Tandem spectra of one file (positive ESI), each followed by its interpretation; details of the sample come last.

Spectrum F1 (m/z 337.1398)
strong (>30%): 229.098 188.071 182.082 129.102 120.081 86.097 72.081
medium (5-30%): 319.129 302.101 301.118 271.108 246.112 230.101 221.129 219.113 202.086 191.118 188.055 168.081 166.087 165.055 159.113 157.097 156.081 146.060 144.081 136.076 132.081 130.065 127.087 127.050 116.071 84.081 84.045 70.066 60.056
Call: Likely formula C16H20N2O6 ([M+H]+, ion C16H21N2O6+). This scan alone may not settle the call. Estimated probability 0.86. Elutes at 64 s.
Fragment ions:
m/z 70.066 C4H8N+
m/z 72.081 C4H10N+
m/z 84.045 C4H6NO+
m/z 84.081 C5H10N+
m/z 86.097 C5H12N+
m/z 116.071 C5H10NO2+
m/z 127.050 C5H7N2O2+
m/z 127.087 C6H11N2O+
m/z 130.065 C9H8N+
m/z 132.081 C9H10N+
m/z 136.076 C8H10NO+
m/z 144.081 C10H10N+
m/z 146.060 C9H8NO+
m/z 156.081 C11H10N+
m/z 157.097 C7H13N2O2+
m/z 159.113 C7H15N2O2+
m/z 165.055 C9H9O3+
m/z 166.087 C9H12NO2+
m/z 168.081 C12H10N+
m/z 182.082 C9H12NO3+
m/z 188.055 C7H10NO5+
m/z 188.071 C11H10NO2+
m/z 191.118 C11H15N2O+
m/z 202.086 C12H12NO2+
m/z 219.113 C12H15N2O2+
m/z 221.129 C12H17N2O2+
m/z 229.098 C13H13N2O2+
m/z 246.112 C14H16NO3+
m/z 271.108 C15H15N2O3+
m/z 301.118 C16H17N2O4+
m/z 302.101 C16H16NO5+
m/z 319.129 C16H19N2O5+

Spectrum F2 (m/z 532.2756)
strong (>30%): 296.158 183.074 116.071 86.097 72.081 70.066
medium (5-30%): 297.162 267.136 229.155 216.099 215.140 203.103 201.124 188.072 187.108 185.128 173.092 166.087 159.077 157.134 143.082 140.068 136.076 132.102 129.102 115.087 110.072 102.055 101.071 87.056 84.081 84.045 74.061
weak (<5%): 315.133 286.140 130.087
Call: Ion formula probably C24H39N5NaO7+. Another ion of the same compound would help confirm this. Estimated probability 0.71. Elutes at 62 s.
Fragment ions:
m/z 70.066 C4H8N+
m/z 72.081 C4H10N+
m/z 74.061 C3H8NO+
m/z 84.045 C4H6NO+
m/z 84.081 C5H10N+
m/z 86.097 C5H12N+
m/z 87.056 C3H7N2O+
m/z 101.071 C4H9N2O+
m/z 102.055 C4H8NO2+
m/z 110.072 C5H8N3+
m/z 115.087 C5H11N2O+
m/z 116.071 C5H10NO2+
m/z 130.087 C6H12NO2+
m/z 132.102 C6H14NO2+
m/z 136.076 C8H10NO+
m/z 140.068 C5H11NNaO2+
m/z 143.082 C6H11N2O2+
m/z 157.134 C8H17N2O+
m/z 159.077 C6H11N2O3+
m/z 166.087 C9H12NO2+
m/z 173.092 C7H13N2O3+
m/z 183.074 C6H12N2NaO3+
m/z 185.128 C9H17N2O2+
m/z 187.108 C8H15N2O3+
m/z 188.072 C11H10NO2+
m/z 201.124 C9H17N2O3+
m/z 203.103 C8H15N2O4+
m/z 229.155 C11H21N2O3+

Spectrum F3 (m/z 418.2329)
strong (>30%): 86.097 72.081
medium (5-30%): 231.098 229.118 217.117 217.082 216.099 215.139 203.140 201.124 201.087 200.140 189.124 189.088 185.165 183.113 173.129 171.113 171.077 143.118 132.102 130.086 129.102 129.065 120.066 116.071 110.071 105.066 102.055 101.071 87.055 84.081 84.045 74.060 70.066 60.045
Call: Small ions: 143.118 C7H15N2O+, 132.102 C6H14NO2+, 129.065 C5H9N2O2+, 116.071 C5H10NO2+, 105.066 C3H9N2O2+, 102.055 C4H8NO2+, 101.071 C4H9N2O+, 87.055 C3H7N2O+, 86.097 C5H12N+, 84.081 C5H10N+, 84.045 C4H6NO+, 74.060 C3H8NO+, 72.081 C4H10N+, 70.066 C4H8N+, 60.045 C2H6NO+. Candidate ion formulas, none certain: C22H32N3O5+, score 0.17. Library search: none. Elutes at 56 s.

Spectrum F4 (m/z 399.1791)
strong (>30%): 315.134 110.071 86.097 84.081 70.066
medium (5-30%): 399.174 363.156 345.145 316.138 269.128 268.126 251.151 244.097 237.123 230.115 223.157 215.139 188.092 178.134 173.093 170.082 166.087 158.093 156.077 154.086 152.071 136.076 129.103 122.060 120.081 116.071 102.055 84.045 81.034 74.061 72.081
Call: Small ions: 170.082 C8H12NO3+, 156.077 C6H10N3O2+, 122.060 C7H8NO+, 116.071 C5H10NO2+, 102.055 C4H8NO2+, 86.097 C5H12N+, 84.081 C5H10N+, 84.045 C4H6NO+, 74.061 C3H8NO+, 72.081 C4H10N+, 70.066 C4H8N+. No confident formula. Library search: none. Elutes at 54 s.

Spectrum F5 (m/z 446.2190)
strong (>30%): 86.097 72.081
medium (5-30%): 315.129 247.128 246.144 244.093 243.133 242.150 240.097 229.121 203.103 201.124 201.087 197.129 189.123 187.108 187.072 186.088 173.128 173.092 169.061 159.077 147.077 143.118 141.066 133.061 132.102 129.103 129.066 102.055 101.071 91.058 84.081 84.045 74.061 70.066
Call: Small ions: 169.061 C7H9N2O3+, 141.066 C6H9N2O2+, 129.066 C5H9N2O2+, 102.055 C4H8NO2+, 101.071 C4H9N2O+, 86.097 C5H12N+, 84.081 C5H10N+, 84.045 C4H6NO+, 74.061 C3H8NO+, 72.081 C4H10N+, 70.066 C4H8N+. Candidate ion formulas, none certain: C25H28N5O3+, score 0.27. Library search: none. Elutes at 74 s.

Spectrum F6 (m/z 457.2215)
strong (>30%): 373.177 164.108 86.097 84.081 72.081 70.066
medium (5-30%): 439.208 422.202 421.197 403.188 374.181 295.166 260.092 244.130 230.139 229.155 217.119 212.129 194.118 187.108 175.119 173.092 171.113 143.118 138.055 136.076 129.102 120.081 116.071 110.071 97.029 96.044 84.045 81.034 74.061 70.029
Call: Small ions: 164.108 C10H14NO+, 138.055 C7H8NO2+, 116.071 C5H10NO2+, 86.097 C5H12N+, 84.081 C5H10N+, 84.045 C4H6NO+, 74.061 C3H8NO+, 72.081 C4H10N+, 70.066 C4H8N+, 70.029 C3H4NO+. No confident formula. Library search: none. Elutes at 76 s.

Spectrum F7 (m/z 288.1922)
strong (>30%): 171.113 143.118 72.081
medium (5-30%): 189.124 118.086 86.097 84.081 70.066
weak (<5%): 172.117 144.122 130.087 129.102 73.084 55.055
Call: [M+H]+ of C13H25N3O4; a weak lead is Val-Ala-Val, CC(NC(=O)C(N)C(C)C)C(=O)NC(C(=O)O)C(C)C or something close to it. Class: Polypeptides. Estimated probability 0.52. Elutes at 76 s.
Fragment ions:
m/z 70.066 C4H8N+
m/z 72.081 C4H10N+
m/z 84.081 C5H10N+
m/z 86.097 C5H12N+
m/z 118.086 C5H12NO2+
m/z 143.118 C7H15N2O+
m/z 171.113 C8H15N2O2+
m/z 189.124 C8H17N2O3+
Possible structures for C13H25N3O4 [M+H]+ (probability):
Val-Ala-Val, CC(NC(=O)C(N)C(C)C)C(=O)NC(C(=O)O)C(C)C (0.52)
something else (0.48)

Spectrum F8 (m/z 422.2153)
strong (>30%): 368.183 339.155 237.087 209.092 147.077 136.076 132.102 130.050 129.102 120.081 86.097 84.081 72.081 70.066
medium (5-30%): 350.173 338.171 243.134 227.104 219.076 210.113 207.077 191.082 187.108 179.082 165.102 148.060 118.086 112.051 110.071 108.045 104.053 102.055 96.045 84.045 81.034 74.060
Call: Neutral losses: 3 H2O to 368.183. Small ions: 147.077 C5H11N2O3+, 132.102 C6H14NO2+, 130.050 C5H8NO3+, 118.086 C5H12NO2+, 102.055 C4H8NO2+, 86.097 C5H12N+, 84.081 C5H10N+, 84.045 C4H6NO+, 81.034 C5H5O+, 74.060 C3H8NO+, 72.081 C4H10N+, 70.066 C4H8N+. No confident formula. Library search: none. Elutes at 54 s.

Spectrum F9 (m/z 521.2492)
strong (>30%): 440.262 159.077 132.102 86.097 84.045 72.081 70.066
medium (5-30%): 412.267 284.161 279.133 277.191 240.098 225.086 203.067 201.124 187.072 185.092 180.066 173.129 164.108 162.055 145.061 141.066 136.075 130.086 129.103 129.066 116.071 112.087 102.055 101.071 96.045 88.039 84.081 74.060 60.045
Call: Small ions: 164.108 C10H14NO+, 159.077 C6H11N2O3+, 145.061 C5H9N2O3+, 141.066 C6H9N2O2+, 132.102 C6H14NO2+, 129.066 C5H9N2O2+, 116.071 C5H10NO2+, 102.055 C4H8NO2+, 101.071 C4H9N2O+, 88.039 C3H6NO2+, 86.097 C5H12N+, 84.081 C5H10N+, 84.045 C4H6NO+, 74.060 C3H8NO+, 72.081 C4H10N+, 70.066 C4H8N+, 60.045 C2H6NO+. Candidate ion formulas, none certain: C26H37N2O9+, score 0.20. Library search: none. Elutes at 73 s.

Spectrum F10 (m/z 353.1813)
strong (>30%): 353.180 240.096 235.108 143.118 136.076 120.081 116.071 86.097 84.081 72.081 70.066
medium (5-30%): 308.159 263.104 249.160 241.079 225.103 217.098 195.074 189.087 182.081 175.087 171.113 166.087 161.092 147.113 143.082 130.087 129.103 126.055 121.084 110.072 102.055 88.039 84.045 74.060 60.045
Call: Ion formula probably C14H26N4NaO5+. Another ion of the same compound would help confirm this. Estimated probability 0.58. Elutes at 75 s.
Fragment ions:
m/z 60.045 C2H6NO+
m/z 70.066 C4H8N+
m/z 72.081 C4H10N+
m/z 74.060 C3H8NO+
m/z 84.045 C4H6NO+
m/z 84.081 C5H10N+
m/z 86.097 C5H12N+
m/z 88.039 C3H6NO2+
m/z 102.055 C4H8NO2+
m/z 110.072 C5H8N3+
m/z 116.071 C5H10NO2+
m/z 126.055 C6H8NO2+
m/z 130.087 C6H12NO2+
m/z 136.076 C8H10NO+
m/z 143.082 C6H11N2O2+
m/z 143.118 C7H15N2O+
m/z 147.113 C6H15N2O2+
m/z 161.092 C6H13N2O3+
m/z 166.087 C9H12NO2+
m/z 171.113 C8H15N2O2+
m/z 175.087 C10H11N2O+
m/z 182.081 C9H12NO3+
m/z 189.087 C7H13N2O4+
m/z 195.074 C7H12N2NaO3+
m/z 217.098 C12H13N2O2+
m/z 235.108 C12H15N2O3+
m/z 240.096 C8H15N3NaO4+
m/z 241.079 C8H14N2NaO5+
m/z 308.159 C13H23N3NaO4+
m/z 353.180 C14H26N4NaO5+ (precursor)

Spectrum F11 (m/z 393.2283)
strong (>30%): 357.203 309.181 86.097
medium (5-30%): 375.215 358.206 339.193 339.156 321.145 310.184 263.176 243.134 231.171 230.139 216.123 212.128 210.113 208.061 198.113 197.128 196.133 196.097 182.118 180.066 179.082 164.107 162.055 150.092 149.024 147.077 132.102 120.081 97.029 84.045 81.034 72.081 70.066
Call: Small ions: 164.107 C10H14NO+, 147.077 C5H11N2O3+, 97.029 C5H5O2+, 86.097 C5H12N+, 84.045 C4H6NO+, 81.034 C5H5O+, 72.081 C4H10N+, 70.066 C4H8N+. No confident formula. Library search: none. Elutes at 59 s.

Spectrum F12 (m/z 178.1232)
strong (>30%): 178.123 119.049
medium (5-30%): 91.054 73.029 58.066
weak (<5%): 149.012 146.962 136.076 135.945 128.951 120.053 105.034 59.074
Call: Likely trimethyl(phenacyl)azanium, C[N+](C)(C)CC(=O)c1ccccc1 (C11H16NO, [M]+). Estimated probability 0.77. Elutes at 76 s.
Fragment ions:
m/z 58.066 C3H8N+ dimethyliminium
m/z 91.054 C7H7+
m/z 119.049 C8H7O+ (piece *CC(=O)c1ccccc1)
m/z 178.123 C11H16NO+ (precursor)
Possible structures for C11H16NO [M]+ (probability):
trimethyl(phenacyl)azanium, C[N+](C)(C)CC(=O)c1ccccc1 (0.77)
something else (0.23)

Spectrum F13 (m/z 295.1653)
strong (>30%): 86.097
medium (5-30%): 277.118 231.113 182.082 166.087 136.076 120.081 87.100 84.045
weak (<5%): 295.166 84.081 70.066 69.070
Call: [M+H]+ of C15H22N2O4; a weak lead is H-Leu-Tyr-OH, CC(C)CC(N)C(=O)NC(Cc1ccc(O)cc1)C(=O)O or something close to it. Estimated probability 0.55. Elutes at 75 s.
Fragment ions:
m/z 69.070 C5H9+
m/z 70.066 C4H8N+
m/z 84.045 C4H6NO+
m/z 86.097 C5H12N+
m/z 136.076 C8H10NO+
m/z 166.087 C9H12NO2+
m/z 182.082 C9H12NO3+
m/z 231.113 C13H15N2O2+
m/z 295.166 C15H23N2O4+ (precursor)
Possible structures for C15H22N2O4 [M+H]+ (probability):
H-Leu-Tyr-OH, CC(C)CC(N)C(=O)NC(Cc1ccc(O)cc1)C(=O)O (0.55)
Ile-Tyr, CCC(C)C(N)C(=O)NC(Cc1ccc(O)cc1)C(=O)O (0.11)
something else (0.34)

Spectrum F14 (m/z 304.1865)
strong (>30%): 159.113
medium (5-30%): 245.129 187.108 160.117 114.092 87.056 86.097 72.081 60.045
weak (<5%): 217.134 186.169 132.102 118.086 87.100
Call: [M+H]+ of C13H25N3O5; a weak lead is Ser-Val-Val, CC(C)C(NC(=O)C(NC(=O)C(N)CO)C(C)C)C(=O)O or something close to it. Estimated probability 0.64. Elutes at 52 s.
Fragment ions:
m/z 60.045 C2H6NO+
m/z 72.081 C4H10N+
m/z 86.097 C5H12N+
m/z 87.056 C3H7N2O+
m/z 114.092 C6H12NO+
m/z 118.086 C5H12NO2+
m/z 159.113 C7H15N2O2+
m/z 187.108 C8H15N2O3+
Possible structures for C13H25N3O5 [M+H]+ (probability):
Ser-Val-Val, CC(C)C(NC(=O)C(NC(=O)C(N)CO)C(C)C)C(=O)O (0.64)
something else (0.36)

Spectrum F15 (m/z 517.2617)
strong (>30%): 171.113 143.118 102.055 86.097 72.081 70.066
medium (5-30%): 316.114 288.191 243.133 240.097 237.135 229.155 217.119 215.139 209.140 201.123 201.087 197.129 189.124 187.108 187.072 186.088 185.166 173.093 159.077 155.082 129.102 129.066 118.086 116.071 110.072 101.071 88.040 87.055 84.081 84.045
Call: Ion formula probably C21H37N6O9+. The call may need more than this one scan. Estimated probability 0.55. Elutes at 71 s.
Fragment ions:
m/z 70.066 C4H8N+
m/z 72.081 C4H10N+
m/z 84.045 C4H6NO+
m/z 84.081 C5H10N+
m/z 86.097 C5H12N+
m/z 87.055 C3H7N2O+
m/z 88.040 C3H6NO2+
m/z 101.071 C4H9N2O+
m/z 102.055 C4H8NO2+
m/z 110.072 C5H8N3+
m/z 116.071 C5H10NO2+
m/z 118.086 C5H12NO2+
m/z 129.066 C5H9N2O2+
m/z 143.118 C7H15N2O+
m/z 155.082 C7H11N2O2+
m/z 159.077 C6H11N2O3+
m/z 171.113 C8H15N2O2+
m/z 173.093 C7H13N2O3+
m/z 185.166 C10H21N2O+
m/z 186.088 C7H12N3O3+
m/z 187.072 C7H11N2O4+
m/z 187.108 C8H15N2O3+
m/z 189.124 C8H17N2O3+
m/z 197.129 C10H17N2O2+
m/z 201.087 C8H13N2O4+
m/z 201.123 C9H17N2O3+
m/z 209.140 C10H17N4O+
m/z 215.139 C10H19N2O3+
m/z 229.155 C11H21N2O3+
m/z 240.097 C10H14N3O4+
m/z 288.191 C13H26N3O4+
m/z 316.114 C12H18N3O7+

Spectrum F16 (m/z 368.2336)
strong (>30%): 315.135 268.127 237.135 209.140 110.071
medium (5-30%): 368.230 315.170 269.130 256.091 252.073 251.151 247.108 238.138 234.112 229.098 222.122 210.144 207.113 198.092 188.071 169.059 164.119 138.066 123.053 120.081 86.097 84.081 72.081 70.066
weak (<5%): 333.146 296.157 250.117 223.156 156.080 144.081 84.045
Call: Small ions: 138.066 C6H8N3O+, 86.097 C5H12N+, 84.081 C5H10N+, 72.081 C4H10N+, 70.066 C4H8N+. No confident formula. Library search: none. Elutes at 49 s.

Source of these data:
Source: Mus musculus
Acquired on: Q Exactive
Study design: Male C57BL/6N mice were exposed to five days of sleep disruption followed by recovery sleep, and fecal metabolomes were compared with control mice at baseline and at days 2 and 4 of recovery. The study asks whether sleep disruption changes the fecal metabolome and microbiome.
Material: feces
Method: C18 UHPLC, Q Exactive, positive mode
Strain: C57BL/6N
Project: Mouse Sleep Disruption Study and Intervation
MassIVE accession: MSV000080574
